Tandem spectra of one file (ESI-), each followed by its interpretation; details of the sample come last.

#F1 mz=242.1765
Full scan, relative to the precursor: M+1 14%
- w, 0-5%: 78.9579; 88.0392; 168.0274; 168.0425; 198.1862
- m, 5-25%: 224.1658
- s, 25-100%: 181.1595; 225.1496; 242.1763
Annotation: Precursor loses NH3 to 225.1496, H2O to 224.1658. Tentative composition C13H24NO3-. The call may need more than this one scan. It comes off at 88 s.

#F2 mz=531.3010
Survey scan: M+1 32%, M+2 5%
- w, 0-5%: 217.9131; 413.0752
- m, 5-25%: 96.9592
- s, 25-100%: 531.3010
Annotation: Tentative composition C27H47O8S-. It comes off at 89 s.

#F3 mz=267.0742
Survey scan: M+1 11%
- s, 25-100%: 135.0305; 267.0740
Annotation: [M-H]- of C10H12N4O5, probably Inosine, O=c1nc[nH]c2c1ncn2C1OC(CO)C(O)C1O. This scan alone may not settle the call. Confidence 0.73. It comes off at 89 s.
Structure candidates for C10H12N4O5 [M-H]-, most likely first: Inosine, O=c1nc[nH]c2c1ncn2C1OC(CO)C(O)C1O: 0.73 | Allopurinol riboside, OCC1OC(n2ncc3c(O)ncnc32)C(O)C1O: 0.06 | 2-(hydroxymethyl)-5-(7H-purin-6-yloxy)oxolane-3,4-diol, OCC1OC(Oc2ncnc3nc[nH]c23)C(O)C1O: 0.03 | none of these: 0.18

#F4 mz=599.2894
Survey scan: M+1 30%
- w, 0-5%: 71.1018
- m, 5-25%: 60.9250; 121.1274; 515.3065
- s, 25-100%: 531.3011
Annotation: Formula candidates: C30H47O10S- 0.31. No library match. It comes off at 92 s.

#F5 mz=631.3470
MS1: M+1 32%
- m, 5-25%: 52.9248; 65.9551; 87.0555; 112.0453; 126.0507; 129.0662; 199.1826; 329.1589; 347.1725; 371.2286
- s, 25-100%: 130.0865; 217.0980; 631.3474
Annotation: Tentative composition C31H47N6O8-. Confidence 0.66. It comes off at 95 s.

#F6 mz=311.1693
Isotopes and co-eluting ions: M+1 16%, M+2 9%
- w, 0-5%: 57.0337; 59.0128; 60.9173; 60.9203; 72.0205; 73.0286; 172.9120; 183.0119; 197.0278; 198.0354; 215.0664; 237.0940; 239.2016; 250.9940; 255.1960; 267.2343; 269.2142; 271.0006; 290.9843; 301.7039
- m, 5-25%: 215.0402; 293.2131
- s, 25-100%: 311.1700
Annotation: Ion C17H27O3S-, likely [M-H]- of C17H28O3S; structure open. It comes off at 96 s.

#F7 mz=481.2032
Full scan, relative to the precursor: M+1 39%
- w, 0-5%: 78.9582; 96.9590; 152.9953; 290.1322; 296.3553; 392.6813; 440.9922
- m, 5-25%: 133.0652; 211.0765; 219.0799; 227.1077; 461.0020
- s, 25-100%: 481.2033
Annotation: Ion formula C31H29O5-; adduct and structure open. It comes off at 98 s.

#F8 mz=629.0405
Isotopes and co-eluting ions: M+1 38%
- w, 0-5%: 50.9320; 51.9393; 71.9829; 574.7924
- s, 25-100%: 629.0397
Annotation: Likely inorganic or metal-containing ion. Confidence 0.65. It comes off at 99 s.

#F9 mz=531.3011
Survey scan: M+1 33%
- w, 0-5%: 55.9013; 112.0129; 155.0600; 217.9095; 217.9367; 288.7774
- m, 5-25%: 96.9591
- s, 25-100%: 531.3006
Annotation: Tentative composition C27H47O8S-. This scan alone may not settle the call. It comes off at 101 s.

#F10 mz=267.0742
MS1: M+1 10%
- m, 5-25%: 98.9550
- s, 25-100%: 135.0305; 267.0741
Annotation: [M-H]- of C10H12N4O5, probably Inosine, O=c1nc[nH]c2c1ncn2C1OC(CO)C(O)C1O. Confidence 0.78. It comes off at 101 s.
Structure candidates for C10H12N4O5 [M-H]-, most likely first: Inosine, O=c1nc[nH]c2c1ncn2C1OC(CO)C(O)C1O: 0.78 | Allopurinol riboside, OCC1OC(n2ncc3c(O)ncnc32)C(O)C1O: 0.07 | 2-(hydroxymethyl)-5-(7H-purin-6-yloxy)oxolane-3,4-diol, OCC1OC(Oc2ncnc3nc[nH]c23)C(O)C1O: 0.03 | none of these: 0.12

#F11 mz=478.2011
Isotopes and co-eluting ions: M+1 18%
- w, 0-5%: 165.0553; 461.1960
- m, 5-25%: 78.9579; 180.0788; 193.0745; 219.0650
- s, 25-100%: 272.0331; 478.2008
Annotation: Assigned ions: 272.0331 C10H11NO6P-, 219.0650 C5H16O7P-. Tentative composition C24H33NO7P-. Confidence 0.50. It comes off at 105 s.

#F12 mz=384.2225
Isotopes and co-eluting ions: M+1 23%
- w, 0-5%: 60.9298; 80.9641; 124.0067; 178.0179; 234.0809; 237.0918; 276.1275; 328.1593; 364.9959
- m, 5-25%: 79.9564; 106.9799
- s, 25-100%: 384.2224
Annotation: Tentative composition C20H34NO4S-. It comes off at 106 s.

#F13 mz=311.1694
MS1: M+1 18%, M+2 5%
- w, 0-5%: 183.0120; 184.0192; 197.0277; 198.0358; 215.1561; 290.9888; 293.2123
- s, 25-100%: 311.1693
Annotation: Ion formula C17H27O3S-; adduct and structure open. This scan alone may not settle the call. It comes off at 108 s.

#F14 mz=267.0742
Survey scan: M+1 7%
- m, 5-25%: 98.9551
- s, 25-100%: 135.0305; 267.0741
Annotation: [M-H]- of C10H12N4O5, probably Inosine, O=c1nc[nH]c2c1ncn2C1OC(CO)C(O)C1O. Class: Purine nucleosides. Confidence 0.78. It comes off at 112 s.
Structure candidates for C10H12N4O5 [M-H]-, most likely first: Inosine, O=c1nc[nH]c2c1ncn2C1OC(CO)C(O)C1O: 0.78 | Allopurinol riboside, OCC1OC(n2ncc3c(O)ncnc32)C(O)C1O: 0.07 | 2-(hydroxymethyl)-5-(7H-purin-6-yloxy)oxolane-3,4-diol, OCC1OC(Oc2ncnc3nc[nH]c23)C(O)C1O: 0.03 | none of these: 0.12

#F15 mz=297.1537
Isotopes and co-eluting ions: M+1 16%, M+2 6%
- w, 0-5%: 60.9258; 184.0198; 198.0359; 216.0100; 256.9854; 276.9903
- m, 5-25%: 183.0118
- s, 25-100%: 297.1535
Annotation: Ion formula C16H25O3S-; adduct and structure open. This scan alone may not settle the call. It comes off at 113 s.

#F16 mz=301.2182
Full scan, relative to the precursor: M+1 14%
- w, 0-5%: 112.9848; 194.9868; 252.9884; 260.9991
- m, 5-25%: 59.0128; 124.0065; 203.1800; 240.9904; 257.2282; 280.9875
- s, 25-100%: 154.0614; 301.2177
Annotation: Precursor loses CO2 to 257.2282. Ion formula C20H29O2-; adduct and structure open. Possibly formed in the source. It comes off at 113 s.

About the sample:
Source: Danio rerio
Mass spectrometer: Thermo Q Exactive HF-X Orbitrap
Preparation in this study: Whole zebrafish (4 weeks) homogenized in MTBE/methanol/water; upper phase dried, reconstituted in IPA. Reversed-phase C18 UPLC, Q Exactive, positive/negative switching, data-dependent MS/MS; LipidSearch.
Genotype: wild type
Material: muscle
Method: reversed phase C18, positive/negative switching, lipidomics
Time: 4 weeks
Run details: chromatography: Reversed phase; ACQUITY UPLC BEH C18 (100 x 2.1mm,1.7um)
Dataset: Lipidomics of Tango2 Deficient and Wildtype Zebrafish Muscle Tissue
